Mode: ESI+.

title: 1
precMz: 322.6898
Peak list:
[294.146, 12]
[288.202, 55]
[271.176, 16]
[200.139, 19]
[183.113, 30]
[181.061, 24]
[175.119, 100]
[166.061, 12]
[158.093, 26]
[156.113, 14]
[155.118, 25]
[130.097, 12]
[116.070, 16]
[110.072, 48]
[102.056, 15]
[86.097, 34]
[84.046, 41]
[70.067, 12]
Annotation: Fragments with one fitting formula: 116.070 C5H10NO2+, 102.056 C4H8NO2+, 86.097 C5H12N+, 84.046 C4H6NO+. Elutes at 2.9 min.

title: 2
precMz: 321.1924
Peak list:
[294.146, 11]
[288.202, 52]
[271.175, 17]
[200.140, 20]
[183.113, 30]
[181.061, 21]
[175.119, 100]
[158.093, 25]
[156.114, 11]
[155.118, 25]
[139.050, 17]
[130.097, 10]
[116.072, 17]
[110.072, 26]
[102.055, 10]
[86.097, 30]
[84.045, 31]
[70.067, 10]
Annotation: Fragments with one fitting formula: 116.072 C5H10NO2+, 102.055 C4H8NO2+, 86.097 C5H12N+, 84.045 C4H6NO+. Elutes at 2.9 min.

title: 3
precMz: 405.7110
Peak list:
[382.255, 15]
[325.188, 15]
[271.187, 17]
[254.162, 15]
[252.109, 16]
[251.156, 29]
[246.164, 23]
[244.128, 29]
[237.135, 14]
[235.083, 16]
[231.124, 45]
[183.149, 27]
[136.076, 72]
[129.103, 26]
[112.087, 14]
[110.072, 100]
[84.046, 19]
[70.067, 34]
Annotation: Fragments with one fitting formula: 84.046 C4H6NO+. Elutes at 2.9 min.

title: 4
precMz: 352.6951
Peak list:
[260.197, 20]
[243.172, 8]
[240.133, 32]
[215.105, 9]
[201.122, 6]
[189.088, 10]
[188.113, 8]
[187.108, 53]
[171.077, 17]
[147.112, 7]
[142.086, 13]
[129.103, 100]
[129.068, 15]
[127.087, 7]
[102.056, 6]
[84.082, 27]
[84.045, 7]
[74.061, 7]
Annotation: Fragments with one fitting formula: 102.056 C4H8NO2+, 84.082 C5H10N+, 84.045 C4H6NO+, 74.061 C3H8NO+. Elutes at 3.0 min.

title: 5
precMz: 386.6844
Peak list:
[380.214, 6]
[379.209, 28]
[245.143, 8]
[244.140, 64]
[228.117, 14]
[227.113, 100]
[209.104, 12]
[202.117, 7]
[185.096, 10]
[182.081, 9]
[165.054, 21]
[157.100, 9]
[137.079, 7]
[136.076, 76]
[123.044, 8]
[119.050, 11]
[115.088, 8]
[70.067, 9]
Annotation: Fragments with one fitting formula: 115.088 C5H11N2O+, 70.067 C4H8N+. Elutes at 3.0 min.

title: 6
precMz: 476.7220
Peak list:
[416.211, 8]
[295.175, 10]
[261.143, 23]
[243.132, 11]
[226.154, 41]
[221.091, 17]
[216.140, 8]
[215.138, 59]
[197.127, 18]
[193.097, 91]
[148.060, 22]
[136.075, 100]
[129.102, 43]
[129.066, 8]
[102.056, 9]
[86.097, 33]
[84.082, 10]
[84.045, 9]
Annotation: Fragments with one fitting formula: 102.056 C4H8NO2+, 86.097 C5H12N+, 84.082 C5H10N+, 84.045 C4H6NO+. Elutes at 3.0 min.

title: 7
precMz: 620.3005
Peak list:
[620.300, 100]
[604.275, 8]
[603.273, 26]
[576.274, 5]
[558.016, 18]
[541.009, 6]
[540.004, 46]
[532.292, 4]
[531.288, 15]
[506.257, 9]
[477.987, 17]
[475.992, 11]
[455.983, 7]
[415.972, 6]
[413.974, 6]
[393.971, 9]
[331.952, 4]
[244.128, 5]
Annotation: Ion formula C26H43N7NaO9+; adduct and structure open. Another ion of the same compound would help confirm this. Elutes at 3.0 min.

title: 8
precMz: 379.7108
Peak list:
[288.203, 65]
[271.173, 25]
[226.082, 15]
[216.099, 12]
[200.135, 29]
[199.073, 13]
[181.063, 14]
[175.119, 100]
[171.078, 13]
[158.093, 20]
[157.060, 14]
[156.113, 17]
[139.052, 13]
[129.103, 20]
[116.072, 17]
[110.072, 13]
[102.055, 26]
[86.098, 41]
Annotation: Fragments with one fitting formula: 102.055 C4H8NO2+, 86.098 C5H12N+. Elutes at 3.0 min.

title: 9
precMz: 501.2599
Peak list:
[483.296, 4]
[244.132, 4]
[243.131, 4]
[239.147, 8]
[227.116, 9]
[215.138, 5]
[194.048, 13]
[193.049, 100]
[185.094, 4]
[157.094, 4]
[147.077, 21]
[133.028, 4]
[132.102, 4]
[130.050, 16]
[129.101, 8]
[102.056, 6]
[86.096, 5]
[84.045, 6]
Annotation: Fragments with one fitting formula: 102.056 C4H8NO2+, 86.096 C5H12N+, 84.045 C4H6NO+. Elutes at 3.0 min.

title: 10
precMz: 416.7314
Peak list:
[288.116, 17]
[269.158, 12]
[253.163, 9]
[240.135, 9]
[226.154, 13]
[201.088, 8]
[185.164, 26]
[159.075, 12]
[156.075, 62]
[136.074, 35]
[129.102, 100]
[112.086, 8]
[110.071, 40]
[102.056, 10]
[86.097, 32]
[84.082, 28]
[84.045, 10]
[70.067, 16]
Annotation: Fragments with one fitting formula: 102.056 C4H8NO2+, 86.097 C5H12N+, 84.082 C5H10N+, 84.045 C4H6NO+. Elutes at 3.1 min.

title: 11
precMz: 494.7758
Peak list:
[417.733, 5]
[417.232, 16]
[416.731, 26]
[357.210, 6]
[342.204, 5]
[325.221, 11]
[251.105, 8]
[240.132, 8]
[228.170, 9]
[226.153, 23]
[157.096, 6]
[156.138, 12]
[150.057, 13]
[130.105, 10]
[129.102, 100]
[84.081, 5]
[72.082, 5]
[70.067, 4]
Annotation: Losses from the precursor: C6H6 to 416.731. Fragments with one fitting formula: 84.081 C5H10N+. Elutes at 3.1 min.

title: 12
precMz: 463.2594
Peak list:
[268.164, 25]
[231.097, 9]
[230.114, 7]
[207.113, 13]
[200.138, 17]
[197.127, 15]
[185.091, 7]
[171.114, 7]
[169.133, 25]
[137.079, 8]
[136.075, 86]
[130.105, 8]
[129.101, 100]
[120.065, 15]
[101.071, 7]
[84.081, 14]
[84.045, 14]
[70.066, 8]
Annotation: Fragments with one fitting formula: 120.065 C4H10NO3+, 101.071 C4H9N2O+, 84.081 C5H10N+, 84.045 C4H6NO+, 70.066 C4H8N+. Elutes at 3.1 min.

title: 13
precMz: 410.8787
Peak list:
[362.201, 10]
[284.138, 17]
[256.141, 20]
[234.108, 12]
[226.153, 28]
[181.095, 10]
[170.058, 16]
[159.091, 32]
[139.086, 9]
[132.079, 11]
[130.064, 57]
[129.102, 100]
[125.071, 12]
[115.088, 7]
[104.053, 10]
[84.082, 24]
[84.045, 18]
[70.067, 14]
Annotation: Fragments with one fitting formula: 115.088 C5H11N2O+, 84.082 C5H10N+, 70.067 C4H8N+. Elutes at 3.1 min.

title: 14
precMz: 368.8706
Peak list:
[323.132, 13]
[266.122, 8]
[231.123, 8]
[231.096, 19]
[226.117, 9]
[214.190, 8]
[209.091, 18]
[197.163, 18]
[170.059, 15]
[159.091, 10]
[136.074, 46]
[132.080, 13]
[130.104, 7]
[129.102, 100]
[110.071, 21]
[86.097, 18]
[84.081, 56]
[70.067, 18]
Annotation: Fragments with one fitting formula: 86.097 C5H12N+, 84.081 C5H10N+, 70.067 C4H8N+. Elutes at 3.1 min.

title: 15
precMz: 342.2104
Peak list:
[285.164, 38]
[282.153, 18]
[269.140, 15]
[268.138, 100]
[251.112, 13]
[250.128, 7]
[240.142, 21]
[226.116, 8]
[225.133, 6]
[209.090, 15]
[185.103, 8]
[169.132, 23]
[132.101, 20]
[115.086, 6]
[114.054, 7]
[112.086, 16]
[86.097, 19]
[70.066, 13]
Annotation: Fragments with one fitting formula: 115.086 C5H11N2O+, 86.097 C5H12N+, 70.066 C4H8N+. Elutes at 3.1 min.

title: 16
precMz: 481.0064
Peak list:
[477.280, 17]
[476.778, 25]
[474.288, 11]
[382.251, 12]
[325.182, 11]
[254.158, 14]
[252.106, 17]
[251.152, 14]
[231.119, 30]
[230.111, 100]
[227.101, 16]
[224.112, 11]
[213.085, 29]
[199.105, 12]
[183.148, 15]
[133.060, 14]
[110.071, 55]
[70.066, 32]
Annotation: Fragments with one fitting formula: 70.066 C4H8N+. Elutes at 3.2 min.

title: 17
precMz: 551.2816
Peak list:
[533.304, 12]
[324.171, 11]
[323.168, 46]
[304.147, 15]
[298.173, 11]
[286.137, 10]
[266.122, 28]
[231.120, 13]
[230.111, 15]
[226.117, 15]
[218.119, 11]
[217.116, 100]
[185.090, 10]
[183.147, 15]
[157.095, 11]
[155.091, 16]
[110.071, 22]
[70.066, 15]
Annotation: Fragments with one fitting formula: 70.066 C4H8N+. Candidate ion formulas, none certain: C33H40N2NaO4+ (92% of fragment height). Elutes at 3.2 min.

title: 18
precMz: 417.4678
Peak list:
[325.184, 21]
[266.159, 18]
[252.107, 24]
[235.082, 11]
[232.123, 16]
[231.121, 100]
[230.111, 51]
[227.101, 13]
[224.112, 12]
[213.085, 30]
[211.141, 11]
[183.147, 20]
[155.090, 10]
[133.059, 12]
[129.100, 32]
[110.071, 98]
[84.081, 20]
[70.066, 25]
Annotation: Fragments with one fitting formula: 84.081 C5H10N+, 70.066 C4H8N+. Elutes at 3.2 min.

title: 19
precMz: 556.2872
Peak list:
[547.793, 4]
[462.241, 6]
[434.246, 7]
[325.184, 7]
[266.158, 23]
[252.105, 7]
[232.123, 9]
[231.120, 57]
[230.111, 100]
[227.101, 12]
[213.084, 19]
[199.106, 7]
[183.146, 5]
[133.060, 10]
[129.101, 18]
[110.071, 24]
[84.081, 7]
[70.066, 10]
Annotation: Fragments with one fitting formula: 84.081 C5H10N+, 70.066 C4H8N+. Elutes at 3.2 min.

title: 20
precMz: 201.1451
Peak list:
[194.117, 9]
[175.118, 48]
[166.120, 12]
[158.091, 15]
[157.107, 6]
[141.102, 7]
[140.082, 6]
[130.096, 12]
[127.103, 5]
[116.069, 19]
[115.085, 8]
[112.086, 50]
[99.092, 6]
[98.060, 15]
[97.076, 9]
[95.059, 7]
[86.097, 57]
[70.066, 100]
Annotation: Fragments with one fitting formula: 70.066 C4H8N+. Elutes at 3.2 min.

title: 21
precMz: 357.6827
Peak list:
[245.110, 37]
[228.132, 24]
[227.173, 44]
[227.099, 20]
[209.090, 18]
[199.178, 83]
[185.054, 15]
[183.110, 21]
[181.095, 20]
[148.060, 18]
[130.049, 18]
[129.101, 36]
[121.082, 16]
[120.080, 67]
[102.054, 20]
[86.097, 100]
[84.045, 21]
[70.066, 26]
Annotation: Fragments with one fitting formula: 102.054 C4H8NO2+, 86.097 C5H12N+, 84.045 C4H6NO+, 70.066 C4H8N+. Elutes at 3.2 min.

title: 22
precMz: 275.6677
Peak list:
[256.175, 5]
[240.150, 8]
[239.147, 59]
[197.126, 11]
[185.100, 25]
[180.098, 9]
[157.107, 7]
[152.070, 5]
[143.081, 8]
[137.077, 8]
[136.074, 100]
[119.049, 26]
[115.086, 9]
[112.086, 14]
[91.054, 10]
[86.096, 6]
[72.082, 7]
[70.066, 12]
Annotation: Fragments with one fitting formula: 72.082 C4H10N+, 70.066 C4H8N+. Elutes at 3.2 min.

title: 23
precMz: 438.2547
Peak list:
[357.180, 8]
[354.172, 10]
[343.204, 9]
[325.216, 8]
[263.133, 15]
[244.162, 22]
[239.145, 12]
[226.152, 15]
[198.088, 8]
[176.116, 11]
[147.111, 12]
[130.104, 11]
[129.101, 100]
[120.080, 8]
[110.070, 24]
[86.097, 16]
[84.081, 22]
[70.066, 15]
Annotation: Fragments with one fitting formula: 86.097 C5H12N+, 84.081 C5H10N+, 70.066 C4H8N+. Elutes at 3.2 min.

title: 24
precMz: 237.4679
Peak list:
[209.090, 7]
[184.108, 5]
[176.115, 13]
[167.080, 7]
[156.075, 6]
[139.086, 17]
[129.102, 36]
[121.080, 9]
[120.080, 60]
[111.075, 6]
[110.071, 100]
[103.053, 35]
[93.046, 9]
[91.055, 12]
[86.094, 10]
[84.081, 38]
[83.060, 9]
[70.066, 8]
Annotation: Unknown. Elutes at 3.2 min.

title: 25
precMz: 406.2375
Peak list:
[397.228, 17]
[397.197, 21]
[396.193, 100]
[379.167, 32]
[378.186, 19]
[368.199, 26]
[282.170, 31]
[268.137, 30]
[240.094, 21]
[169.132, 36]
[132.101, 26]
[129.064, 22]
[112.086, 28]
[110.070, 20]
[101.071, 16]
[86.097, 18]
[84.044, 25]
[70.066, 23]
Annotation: Fragments with one fitting formula: 101.071 C4H9N2O+, 86.097 C5H12N+, 70.066 C4H8N+. Elutes at 3.2 min.

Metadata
Source given for the study: food metagenome
Instrument: maXis
Sample metadata: material: Cheese_goat_soft_not_bloomy; food description: herbed goat cheese; method: C18 RP-UHPLC, positive mode LC-MS/MS, Bruker maXis Impact; extract: ethanol
Dataset: GFOP - Food - Plate22 grain complex
